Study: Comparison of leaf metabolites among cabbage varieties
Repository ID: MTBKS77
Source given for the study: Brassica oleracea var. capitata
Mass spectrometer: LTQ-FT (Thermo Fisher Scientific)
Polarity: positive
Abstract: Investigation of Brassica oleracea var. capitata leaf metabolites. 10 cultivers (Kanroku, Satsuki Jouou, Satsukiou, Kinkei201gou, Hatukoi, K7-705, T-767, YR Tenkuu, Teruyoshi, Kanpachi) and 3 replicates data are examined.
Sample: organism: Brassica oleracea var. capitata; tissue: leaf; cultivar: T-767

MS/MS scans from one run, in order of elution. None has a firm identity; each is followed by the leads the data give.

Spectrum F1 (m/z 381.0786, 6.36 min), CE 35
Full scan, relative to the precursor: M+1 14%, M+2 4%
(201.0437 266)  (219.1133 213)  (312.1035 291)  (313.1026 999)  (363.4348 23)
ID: Reads as inorganic or metal-containing ion. This scan alone may not settle the call. (p = 0.78)

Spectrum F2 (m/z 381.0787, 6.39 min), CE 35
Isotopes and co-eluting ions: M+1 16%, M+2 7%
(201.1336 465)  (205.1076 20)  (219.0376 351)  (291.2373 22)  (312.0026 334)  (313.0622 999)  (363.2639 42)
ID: Reads as inorganic or metal-containing ion. This scan alone may not settle the call. (p = 0.78)

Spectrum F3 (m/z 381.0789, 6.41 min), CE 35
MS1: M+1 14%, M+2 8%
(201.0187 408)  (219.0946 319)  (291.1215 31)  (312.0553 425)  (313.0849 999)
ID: Reads as inorganic or metal-containing ion. This scan alone may not settle the call. (p = 0.78)

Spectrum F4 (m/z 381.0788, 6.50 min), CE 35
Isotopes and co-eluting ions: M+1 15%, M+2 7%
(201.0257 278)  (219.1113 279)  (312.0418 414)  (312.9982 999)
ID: Reads as inorganic or metal-containing ion. This scan alone may not settle the call. (p = 0.78)

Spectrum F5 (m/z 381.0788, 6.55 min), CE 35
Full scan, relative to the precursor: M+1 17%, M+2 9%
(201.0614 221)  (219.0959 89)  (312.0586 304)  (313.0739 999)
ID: Reads as inorganic or metal-containing ion. This scan alone may not settle the call. (p = 0.78)

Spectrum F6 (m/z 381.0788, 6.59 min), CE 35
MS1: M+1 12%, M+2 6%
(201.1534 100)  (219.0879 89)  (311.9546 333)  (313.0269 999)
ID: Reads as inorganic or metal-containing ion. This scan alone may not settle the call. (p = 0.78)

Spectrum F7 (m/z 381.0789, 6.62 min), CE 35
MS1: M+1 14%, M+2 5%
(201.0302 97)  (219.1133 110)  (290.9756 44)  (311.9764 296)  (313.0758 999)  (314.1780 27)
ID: Reads as inorganic or metal-containing ion. This scan alone may not settle the call. (p = 0.78)

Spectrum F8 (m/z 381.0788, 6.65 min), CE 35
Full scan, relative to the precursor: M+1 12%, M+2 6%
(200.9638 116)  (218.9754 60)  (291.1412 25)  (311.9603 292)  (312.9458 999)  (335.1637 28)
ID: Reads as inorganic or metal-containing ion. (p = 0.65)

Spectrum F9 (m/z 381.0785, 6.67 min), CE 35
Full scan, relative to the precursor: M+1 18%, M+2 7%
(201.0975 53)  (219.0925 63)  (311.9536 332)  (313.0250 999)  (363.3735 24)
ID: Reads as inorganic or metal-containing ion. This scan alone may not settle the call. (p = 0.78)

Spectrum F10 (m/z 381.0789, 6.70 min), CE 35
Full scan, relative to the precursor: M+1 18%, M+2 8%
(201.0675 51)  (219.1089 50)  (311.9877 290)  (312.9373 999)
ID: Reads as inorganic or metal-containing ion. This scan alone may not settle the call. (p = 0.78)

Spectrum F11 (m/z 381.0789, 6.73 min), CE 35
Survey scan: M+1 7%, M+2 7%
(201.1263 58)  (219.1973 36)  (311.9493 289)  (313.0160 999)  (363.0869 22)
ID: Reads as inorganic or metal-containing ion. This scan alone may not settle the call. (p = 0.78)

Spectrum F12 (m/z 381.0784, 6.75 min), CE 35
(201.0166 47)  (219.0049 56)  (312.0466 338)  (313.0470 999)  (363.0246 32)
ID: Reads as inorganic or metal-containing ion. This scan alone may not settle the call. (p = 0.78)

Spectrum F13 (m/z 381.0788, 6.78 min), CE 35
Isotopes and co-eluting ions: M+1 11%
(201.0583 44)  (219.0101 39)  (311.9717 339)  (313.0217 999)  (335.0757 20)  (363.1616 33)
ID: Reads as inorganic or metal-containing ion. This scan alone may not settle the call. (p = 0.78)

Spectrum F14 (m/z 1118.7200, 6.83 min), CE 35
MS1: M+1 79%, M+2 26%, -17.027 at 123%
(456.4259 155)(C25H54N5O2+)  (500.3867 135)  (759.6777 87)  (761.4305 999)  (762.1733 385)  (763.4726 61)  (764.5415 241)  (986.0618 377)  (987.2567 120)  (1091.4995 71)
ID: Ion formula probably C60H96N9O11+. This ion alone may not settle the call. (p = 0.74)

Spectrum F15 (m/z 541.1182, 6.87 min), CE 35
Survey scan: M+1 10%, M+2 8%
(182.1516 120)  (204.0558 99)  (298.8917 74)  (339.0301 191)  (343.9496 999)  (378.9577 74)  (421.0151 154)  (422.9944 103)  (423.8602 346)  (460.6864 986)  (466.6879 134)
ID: Reads as inorganic or metal-containing ion. (p = 0.65)
